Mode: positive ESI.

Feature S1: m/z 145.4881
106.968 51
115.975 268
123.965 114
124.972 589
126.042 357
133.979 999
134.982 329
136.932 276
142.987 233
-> Likely inorganic or metal-containing ion. Estimated probability 0.80. tR 5.0 min.

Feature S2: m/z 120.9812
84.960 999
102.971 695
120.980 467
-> Likely inorganic or metal-containing ion. A better scan would help confirm this. Estimated probability 0.65. tR 5.0 min.

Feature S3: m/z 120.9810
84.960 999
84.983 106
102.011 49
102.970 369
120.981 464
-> Likely inorganic or metal-containing ion. A better scan would help confirm this. Estimated probability 0.73. tR 5.3 min.

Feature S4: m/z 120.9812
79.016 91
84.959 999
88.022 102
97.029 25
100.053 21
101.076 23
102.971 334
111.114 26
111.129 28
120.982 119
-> Likely inorganic or metal-containing ion. A better scan would help confirm this. Estimated probability 0.69. tR 5.4 min.

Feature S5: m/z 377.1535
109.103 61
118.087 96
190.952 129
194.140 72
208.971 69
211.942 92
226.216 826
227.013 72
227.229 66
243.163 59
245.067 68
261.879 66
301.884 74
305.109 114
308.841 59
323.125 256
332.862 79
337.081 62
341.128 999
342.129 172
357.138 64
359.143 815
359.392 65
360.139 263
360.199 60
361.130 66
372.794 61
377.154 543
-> Tentative composition C22H21N2O4+. A better scan would help confirm this. Estimated probability 0.72. tR 5.4 min.
Fragment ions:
- m/z 377.154 C22H21N2O4+ precursor
- m/z 359.143 C22H19N2O3+
- m/z 341.128 C22H17N2O2+
- m/z 323.125 C20H19O4+
- m/z 305.109 C22H13N2+
- m/z 118.087 C5H12NO2+
Possible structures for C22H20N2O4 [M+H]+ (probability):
- 2,5-bis(4-methylanilino)terephthalic acid, Cc1ccc(Nc2cc(C(=O)O)c(Nc3ccc(C)cc3)cc2C(=O)O)cc1 24%
- 2,5-bis(2-methylanilino)terephthalic acid, Cc1ccccc1Nc1cc(C(=O)O)c(Nc2ccccc2C)cc1C(=O)O 6%
- something else 70%

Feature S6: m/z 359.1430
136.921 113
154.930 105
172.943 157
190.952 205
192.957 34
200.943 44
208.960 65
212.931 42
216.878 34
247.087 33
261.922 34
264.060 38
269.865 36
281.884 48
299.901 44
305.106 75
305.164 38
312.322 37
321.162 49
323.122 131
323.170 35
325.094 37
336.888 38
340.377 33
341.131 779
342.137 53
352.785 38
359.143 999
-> Mass differences fit H2O to 341.131, 2 H2O to 323.122. No formula scored well. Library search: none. tR 5.4 min.

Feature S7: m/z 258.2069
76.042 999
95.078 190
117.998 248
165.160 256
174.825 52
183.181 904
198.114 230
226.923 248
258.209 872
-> The ion is C14H28NO3+. A better scan would help confirm this. Some main peaks are unassigned, so the spectrum may be mixed. tR 5.5 min.

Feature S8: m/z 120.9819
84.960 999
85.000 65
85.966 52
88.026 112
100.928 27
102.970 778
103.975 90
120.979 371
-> Likely inorganic or metal-containing ion. A better scan would help confirm this. Estimated probability 0.74. tR 5.5 min.

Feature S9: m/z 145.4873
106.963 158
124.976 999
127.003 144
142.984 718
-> Likely inorganic or metal-containing ion. A better scan would help confirm this. Estimated probability 0.64. tR 5.5 min.

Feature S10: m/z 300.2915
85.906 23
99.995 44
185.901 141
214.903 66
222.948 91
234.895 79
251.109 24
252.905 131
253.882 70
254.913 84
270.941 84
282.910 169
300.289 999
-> Tentative composition C18H38NO2+. A better scan would help confirm this. tR 5.5 min.

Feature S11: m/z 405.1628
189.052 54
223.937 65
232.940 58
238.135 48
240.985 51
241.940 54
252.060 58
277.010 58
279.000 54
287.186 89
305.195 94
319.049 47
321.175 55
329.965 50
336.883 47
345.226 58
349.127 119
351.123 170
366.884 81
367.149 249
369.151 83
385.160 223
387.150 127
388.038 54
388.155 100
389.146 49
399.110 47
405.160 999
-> Mass differences fit H2O to 387.150, HF to 385.160. No formula scored well. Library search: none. tR 5.8 min.

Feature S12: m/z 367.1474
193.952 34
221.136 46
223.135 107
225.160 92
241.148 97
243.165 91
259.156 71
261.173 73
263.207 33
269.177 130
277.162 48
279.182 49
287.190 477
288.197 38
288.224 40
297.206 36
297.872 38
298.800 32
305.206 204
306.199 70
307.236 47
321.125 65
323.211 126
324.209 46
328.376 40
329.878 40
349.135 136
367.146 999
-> Mass differences fit H2O to 349.135, SO3 to 287.190. No formula scored well. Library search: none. tR 5.8 min.

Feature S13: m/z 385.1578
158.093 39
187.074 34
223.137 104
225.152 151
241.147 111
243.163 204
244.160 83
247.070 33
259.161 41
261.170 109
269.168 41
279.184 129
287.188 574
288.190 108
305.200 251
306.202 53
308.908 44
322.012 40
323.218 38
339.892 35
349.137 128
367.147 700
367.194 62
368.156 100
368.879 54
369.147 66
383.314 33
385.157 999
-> Mass differences fit H2O to 367.147, 2 H2O to 349.137, SO3 to 305.200. Formula candidates: C21H25N2O3S+, score 0.56. Top candidate: [M+H]+ of C21H24N2O3S. Under C21H25N2O3S+: assigned ions: 367.147 C21H23N2O2S+, 349.137 C21H21N2OS+, 305.200 C21H25N2+, 279.184 C19H23N2+, 269.168 C17H21N2O+, 187.074 C12H11O2+. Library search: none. tR 5.8 min.

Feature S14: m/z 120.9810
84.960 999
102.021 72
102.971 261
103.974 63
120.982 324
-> Likely inorganic or metal-containing ion. A better scan would help confirm this. Estimated probability 0.76. tR 5.9 min.

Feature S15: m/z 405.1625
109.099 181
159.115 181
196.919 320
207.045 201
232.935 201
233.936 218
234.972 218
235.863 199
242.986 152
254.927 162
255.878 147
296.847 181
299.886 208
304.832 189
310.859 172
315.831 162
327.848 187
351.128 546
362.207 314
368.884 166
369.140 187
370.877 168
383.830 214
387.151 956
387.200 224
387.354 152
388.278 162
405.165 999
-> Mass differences fit H2O to 387.151, 2 H2O to 369.140, 3 H2O to 351.128. No formula scored well. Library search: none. tR 5.9 min.

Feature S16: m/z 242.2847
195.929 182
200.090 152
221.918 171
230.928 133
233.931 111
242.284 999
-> Tentative composition C16H36N+. tR 6.0 min.

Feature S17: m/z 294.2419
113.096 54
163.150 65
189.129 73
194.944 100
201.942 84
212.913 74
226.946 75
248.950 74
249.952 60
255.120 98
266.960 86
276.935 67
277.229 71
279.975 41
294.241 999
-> Tentative composition C18H32NO2+. A better scan would help confirm this. tR 6.1 min.

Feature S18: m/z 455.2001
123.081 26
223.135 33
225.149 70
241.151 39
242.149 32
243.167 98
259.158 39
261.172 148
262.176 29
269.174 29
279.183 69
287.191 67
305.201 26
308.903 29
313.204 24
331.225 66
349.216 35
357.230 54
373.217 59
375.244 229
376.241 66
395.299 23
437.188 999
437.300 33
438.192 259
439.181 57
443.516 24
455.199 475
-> Mass differences fit H2O to 437.188, SO3 to 375.244. No formula scored well. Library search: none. tR 6.1 min.

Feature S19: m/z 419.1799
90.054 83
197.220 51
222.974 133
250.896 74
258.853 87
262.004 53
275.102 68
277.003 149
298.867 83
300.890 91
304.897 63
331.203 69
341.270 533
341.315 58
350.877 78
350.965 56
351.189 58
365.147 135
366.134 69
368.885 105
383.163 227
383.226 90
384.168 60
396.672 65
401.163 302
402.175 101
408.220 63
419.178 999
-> Mass differences fit 3 H2O to 365.147. No formula scored well. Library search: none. tR 6.2 min.

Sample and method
Source: Homo sapiens
Acquired on: maXis
Preparation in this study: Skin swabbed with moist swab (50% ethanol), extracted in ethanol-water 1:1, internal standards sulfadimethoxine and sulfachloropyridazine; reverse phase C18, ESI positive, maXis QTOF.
Sample metadata: material: facial skin swab; extract: ethanol-water 1:1; clinical group: healthy; method: C18 reverse phase, ESI positive, maXis
Dataset: Shiseido skin samples
